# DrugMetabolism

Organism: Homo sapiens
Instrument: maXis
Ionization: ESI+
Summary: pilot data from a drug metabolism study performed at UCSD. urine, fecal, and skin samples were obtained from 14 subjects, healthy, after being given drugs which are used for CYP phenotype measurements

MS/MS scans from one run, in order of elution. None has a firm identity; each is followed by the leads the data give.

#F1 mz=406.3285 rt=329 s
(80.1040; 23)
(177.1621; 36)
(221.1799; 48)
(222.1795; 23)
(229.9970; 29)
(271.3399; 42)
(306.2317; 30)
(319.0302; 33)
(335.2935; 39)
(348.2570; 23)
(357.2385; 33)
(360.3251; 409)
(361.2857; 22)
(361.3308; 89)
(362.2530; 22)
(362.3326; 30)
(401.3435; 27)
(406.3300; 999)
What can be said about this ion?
Tentative composition C25H44NO3+. This scan alone may not settle the call.
Peak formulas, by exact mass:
406.3300 precursor
360.3251 C24H42NO+ loss of CH2O2
335.2935 C22H39O2+ loss of C3H5NO
177.1621 C13H21+
Ranked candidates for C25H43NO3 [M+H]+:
(1-methyl-4-octadecanoylpyrrol-2-yl)methyl formate, CCCCCCCCCCCCCCCCCC(=O)c1cc(COC=O)n(C)c1 (7%)
2-(hexadecylamino)-3-(4-hydroxyphenyl)propanoic acid, CCCCCCCCCCCCCCCCNC(Cc1ccc(O)cc1)C(=O)O (4%)
2-(1-methyl-4-octadecanoylpyrrol-2-yl)acetic acid, CCCCCCCCCCCCCCCCCC(=O)c1cc(CC(=O)O)n(C)c1 (4%)
something else (85%)

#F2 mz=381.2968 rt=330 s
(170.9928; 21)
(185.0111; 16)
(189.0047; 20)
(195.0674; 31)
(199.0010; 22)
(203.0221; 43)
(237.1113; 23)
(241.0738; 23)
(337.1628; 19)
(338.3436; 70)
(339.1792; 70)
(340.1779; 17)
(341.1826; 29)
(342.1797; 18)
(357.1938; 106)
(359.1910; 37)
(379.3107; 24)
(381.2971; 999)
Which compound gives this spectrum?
Tentative composition C21H42NaO4+. This ion alone may not settle the call.

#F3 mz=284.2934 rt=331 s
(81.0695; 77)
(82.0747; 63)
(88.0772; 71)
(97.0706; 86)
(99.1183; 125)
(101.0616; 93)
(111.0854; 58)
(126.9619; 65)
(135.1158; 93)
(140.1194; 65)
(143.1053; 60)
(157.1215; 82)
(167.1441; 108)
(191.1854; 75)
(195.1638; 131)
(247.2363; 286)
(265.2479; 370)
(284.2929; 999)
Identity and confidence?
Tentative composition C18H38NO+. This scan alone may not settle the call.

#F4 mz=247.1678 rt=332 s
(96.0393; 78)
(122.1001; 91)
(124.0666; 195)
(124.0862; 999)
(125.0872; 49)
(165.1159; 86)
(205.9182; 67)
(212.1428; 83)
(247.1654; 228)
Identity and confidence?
Tentative composition C12H19N6+. This scan alone may not settle the call.
Peak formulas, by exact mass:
247.1654 precursor
124.0862 C6H10N3+

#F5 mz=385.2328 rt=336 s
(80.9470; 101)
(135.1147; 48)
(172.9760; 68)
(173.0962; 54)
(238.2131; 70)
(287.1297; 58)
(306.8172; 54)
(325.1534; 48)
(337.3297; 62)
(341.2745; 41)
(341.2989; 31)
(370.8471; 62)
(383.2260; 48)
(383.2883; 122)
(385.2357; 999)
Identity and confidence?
Ion formula C22H34NaO4+; adduct and structure open. This ion alone may not settle the call.

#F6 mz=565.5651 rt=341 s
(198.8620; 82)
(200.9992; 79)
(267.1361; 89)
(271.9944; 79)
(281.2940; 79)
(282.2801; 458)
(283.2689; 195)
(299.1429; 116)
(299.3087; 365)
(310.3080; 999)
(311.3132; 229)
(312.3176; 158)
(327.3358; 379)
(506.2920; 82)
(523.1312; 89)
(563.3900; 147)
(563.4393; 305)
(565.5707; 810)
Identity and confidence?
Tentative composition C36H73N2O2+.
Peak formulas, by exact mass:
565.5707 precursor
327.3358 C20H43N2O+
310.3080 C20H40NO+
299.3087 C18H39N2O+
282.2801 C18H36NO+
281.2940 C18H37N2+
Ranked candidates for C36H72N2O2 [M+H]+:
N-[2-(hexadecanoylamino)ethyl]octadecanamide, CCCCCCCCCCCCCCCCCC(=O)NCCNC(=O)CCCCCCCCCCCCCCC (32%)
N-[4-(hexadecanoylamino)butyl]hexadecanamide, CCCCCCCCCCCCCCCC(=O)NCCCCNC(=O)CCCCCCCCCCCCCCC (9%)
something else (59%)

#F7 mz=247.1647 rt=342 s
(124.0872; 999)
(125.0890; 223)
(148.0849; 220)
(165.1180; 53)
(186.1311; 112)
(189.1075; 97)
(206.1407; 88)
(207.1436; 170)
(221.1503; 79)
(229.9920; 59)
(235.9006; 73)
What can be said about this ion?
Tentative composition C12H19N6+. This scan alone may not settle the call.
Peak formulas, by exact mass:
221.1503 C10H17N6+ loss of C2H2
206.1407 C10H16N5+ loss of C2H3N
124.0872 C6H10N3+

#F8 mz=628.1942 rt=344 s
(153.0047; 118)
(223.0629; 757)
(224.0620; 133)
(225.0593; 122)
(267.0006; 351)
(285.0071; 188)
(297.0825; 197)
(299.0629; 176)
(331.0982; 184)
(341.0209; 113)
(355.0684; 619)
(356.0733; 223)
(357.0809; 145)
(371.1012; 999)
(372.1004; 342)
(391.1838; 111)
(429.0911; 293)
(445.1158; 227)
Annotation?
Likely siloxane background ion.
